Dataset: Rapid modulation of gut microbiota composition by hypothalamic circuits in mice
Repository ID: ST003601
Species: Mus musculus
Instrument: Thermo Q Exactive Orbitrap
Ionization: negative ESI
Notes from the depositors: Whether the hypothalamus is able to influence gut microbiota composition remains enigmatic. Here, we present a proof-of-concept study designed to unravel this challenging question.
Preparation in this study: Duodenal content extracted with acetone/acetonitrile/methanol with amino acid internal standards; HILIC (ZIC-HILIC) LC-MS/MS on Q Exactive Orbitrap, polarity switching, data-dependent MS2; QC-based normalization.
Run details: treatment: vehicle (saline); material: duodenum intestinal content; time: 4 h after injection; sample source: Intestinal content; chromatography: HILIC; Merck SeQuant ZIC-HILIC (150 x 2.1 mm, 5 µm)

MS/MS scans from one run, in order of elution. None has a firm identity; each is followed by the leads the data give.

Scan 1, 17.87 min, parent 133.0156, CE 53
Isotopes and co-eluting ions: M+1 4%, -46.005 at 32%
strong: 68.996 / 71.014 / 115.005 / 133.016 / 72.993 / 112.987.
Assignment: Tentative composition C5HN4O-. This scan alone may not settle the call. Much of the strong signal is not assigned to this ion.

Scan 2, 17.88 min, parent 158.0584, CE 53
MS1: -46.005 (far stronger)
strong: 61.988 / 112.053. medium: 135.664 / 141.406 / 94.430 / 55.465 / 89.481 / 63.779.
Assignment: Tentative composition C3H13NO4P-. This scan alone may not settle the call.

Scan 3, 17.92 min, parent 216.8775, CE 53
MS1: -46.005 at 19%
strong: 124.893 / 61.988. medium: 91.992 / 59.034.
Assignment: Reads as inorganic or metal-containing ion. Confidence 0.80.

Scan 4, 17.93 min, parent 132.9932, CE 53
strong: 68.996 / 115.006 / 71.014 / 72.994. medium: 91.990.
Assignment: Small ions: 71.014 C3H3O2-. Formula: undetermined. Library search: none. The spectrum may be mixed.

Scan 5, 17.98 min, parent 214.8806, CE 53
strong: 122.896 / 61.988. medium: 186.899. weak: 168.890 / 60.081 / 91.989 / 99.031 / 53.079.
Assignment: Reads as inorganic or metal-containing ion. Confidence 0.80.

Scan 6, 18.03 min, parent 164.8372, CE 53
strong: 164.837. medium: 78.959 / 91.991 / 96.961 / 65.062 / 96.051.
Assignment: Reads as inorganic or metal-containing ion. This scan alone may not settle the call. Confidence 0.78.

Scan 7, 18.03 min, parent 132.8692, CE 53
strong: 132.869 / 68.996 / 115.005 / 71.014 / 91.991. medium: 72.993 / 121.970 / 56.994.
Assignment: Formula: undetermined. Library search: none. The spectrum may be mixed.

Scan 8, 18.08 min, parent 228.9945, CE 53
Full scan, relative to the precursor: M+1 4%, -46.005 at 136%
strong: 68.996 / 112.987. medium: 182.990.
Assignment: Tentative composition C4H3F6O4-. Confidence 0.84.
Annotated peaks: m/z 68.996 CF3- loss of C3H3F3O4; m/z 182.990 C3HF6O2- loss of CH2O2

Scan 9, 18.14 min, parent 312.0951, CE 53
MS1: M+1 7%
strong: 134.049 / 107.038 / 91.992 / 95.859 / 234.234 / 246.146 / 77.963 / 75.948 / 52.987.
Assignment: Tentatively Adenosine, Nc1ncnc2c1ncn2C1OC(CO)C(O)C1O or a related isomer (C10H13N5O4, [M+HCOO]-). Much of the strong signal is not assigned to this ion.

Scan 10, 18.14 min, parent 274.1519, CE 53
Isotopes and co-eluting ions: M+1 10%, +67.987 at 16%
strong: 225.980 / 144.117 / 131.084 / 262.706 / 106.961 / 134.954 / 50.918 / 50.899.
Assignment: Tentative composition C10H20N5O4-. This scan alone may not settle the call. Much of the strong signal is not assigned to this ion.

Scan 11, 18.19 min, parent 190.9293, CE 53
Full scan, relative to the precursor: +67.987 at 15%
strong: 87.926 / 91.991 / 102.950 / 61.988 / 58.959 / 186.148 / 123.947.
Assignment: Reads as inorganic or metal-containing ion. This scan alone may not settle the call. Confidence 0.78.

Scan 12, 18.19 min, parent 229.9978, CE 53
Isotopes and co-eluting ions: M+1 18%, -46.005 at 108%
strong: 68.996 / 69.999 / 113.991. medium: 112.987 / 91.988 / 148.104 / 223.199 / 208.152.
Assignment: Tentative composition C4H3F6O4-. What was isolated is the M+1 isotope of that ion.

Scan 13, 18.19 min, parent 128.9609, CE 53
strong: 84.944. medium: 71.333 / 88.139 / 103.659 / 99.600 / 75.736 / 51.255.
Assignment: Reads as inorganic or metal-containing ion. This scan alone may not settle the call. Confidence 0.78. The spectrum may be mixed.

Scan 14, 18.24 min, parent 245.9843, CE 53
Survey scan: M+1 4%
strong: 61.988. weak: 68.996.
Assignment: Candidate ion formulas, none certain: C4H9NO7PS- (57% of fragment height). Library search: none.

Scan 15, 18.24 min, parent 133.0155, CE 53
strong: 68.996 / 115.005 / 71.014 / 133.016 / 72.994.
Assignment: Tentative composition C5HN4O-. This scan alone may not settle the call. The spectrum may be mixed.

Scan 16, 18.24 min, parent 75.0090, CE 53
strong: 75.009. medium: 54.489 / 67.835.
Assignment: Ion formula C2H3O3-; adduct and structure open. Possibly formed in the source.
